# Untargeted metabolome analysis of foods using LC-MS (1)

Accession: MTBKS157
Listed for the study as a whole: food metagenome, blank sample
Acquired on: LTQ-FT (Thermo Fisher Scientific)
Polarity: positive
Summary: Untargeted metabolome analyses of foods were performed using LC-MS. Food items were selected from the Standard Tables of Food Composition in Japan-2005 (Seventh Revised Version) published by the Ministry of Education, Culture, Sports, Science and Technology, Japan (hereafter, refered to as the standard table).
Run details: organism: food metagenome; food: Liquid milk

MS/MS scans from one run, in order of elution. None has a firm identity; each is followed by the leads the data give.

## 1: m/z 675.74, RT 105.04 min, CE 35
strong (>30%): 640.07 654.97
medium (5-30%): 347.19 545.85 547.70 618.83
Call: Likely inorganic or metal-containing ion. Confidence 0.65.

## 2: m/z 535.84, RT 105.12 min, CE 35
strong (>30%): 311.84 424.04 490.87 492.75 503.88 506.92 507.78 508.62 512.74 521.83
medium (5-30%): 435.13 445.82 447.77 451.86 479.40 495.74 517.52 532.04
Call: Likely inorganic or metal-containing ion. Confidence 0.65.

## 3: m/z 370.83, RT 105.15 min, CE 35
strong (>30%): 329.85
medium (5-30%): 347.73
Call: Likely inorganic or metal-containing ion. Confidence 0.65.

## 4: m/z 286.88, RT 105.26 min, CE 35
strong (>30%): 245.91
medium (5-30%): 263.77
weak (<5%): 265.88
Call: Likely inorganic or metal-containing ion. Confidence 0.65.

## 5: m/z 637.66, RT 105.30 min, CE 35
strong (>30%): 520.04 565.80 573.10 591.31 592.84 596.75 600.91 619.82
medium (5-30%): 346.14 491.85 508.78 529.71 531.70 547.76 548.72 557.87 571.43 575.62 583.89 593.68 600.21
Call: Likely inorganic or metal-containing ion. Confidence 0.65.

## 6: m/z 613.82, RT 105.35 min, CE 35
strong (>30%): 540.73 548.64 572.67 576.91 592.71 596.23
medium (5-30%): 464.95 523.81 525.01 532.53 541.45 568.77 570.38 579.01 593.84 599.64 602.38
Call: Likely inorganic or metal-containing ion. Confidence 0.65. The spectrum may be mixed.

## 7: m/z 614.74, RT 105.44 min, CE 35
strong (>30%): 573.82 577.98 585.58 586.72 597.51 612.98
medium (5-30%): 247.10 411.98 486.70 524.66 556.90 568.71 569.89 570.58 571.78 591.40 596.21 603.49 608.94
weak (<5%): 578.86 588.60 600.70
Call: Likely inorganic or metal-containing ion. Confidence 0.65.

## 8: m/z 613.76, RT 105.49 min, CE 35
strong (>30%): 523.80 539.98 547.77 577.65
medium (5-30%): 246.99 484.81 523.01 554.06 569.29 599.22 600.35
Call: Likely inorganic or metal-containing ion. Confidence 0.65. The spectrum may be mixed.

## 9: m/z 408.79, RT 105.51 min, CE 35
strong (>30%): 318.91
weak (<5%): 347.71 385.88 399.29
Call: Likely inorganic or metal-containing ion. Confidence 0.65.

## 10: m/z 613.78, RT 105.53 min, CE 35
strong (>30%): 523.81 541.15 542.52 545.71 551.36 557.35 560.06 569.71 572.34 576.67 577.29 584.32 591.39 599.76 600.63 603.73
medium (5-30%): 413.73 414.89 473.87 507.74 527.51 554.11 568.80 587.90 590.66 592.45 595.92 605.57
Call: Likely inorganic or metal-containing ion. Confidence 0.65. The spectrum may be mixed.

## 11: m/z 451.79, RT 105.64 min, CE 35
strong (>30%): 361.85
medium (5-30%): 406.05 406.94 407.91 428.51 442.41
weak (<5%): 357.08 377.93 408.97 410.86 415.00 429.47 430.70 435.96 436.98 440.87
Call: Likely inorganic or metal-containing ion. Confidence 0.65.

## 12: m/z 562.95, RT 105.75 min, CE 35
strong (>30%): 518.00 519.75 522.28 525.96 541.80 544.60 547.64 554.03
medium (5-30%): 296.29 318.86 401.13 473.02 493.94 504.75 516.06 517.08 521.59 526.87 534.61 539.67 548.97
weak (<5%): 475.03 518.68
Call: Likely inorganic or metal-containing ion. Confidence 0.65.

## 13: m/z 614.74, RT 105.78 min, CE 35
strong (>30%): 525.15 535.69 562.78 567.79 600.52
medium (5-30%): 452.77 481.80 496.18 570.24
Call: Likely inorganic or metal-containing ion. Confidence 0.65.

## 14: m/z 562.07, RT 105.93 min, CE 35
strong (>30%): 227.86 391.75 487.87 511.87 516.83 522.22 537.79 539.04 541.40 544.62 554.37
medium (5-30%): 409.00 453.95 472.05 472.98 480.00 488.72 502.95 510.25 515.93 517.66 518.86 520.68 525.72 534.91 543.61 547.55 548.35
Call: Likely inorganic or metal-containing ion. Confidence 0.65.

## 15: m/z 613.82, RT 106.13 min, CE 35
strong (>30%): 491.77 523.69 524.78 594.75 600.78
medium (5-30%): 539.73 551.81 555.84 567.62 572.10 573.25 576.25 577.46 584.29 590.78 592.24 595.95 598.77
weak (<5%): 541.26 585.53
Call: Likely inorganic or metal-containing ion. Confidence 0.65. The spectrum may be mixed.

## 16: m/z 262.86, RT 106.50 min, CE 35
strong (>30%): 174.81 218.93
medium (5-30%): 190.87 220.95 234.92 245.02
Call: Likely inorganic or metal-containing ion. Confidence 0.65.

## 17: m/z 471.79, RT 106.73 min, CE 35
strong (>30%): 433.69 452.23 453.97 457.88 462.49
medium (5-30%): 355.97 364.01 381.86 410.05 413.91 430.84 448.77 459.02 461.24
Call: Likely inorganic or metal-containing ion. Confidence 0.65.

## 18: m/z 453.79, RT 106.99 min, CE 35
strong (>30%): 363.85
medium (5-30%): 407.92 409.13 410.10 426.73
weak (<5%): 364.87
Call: Likely inorganic or metal-containing ion. Confidence 0.65.
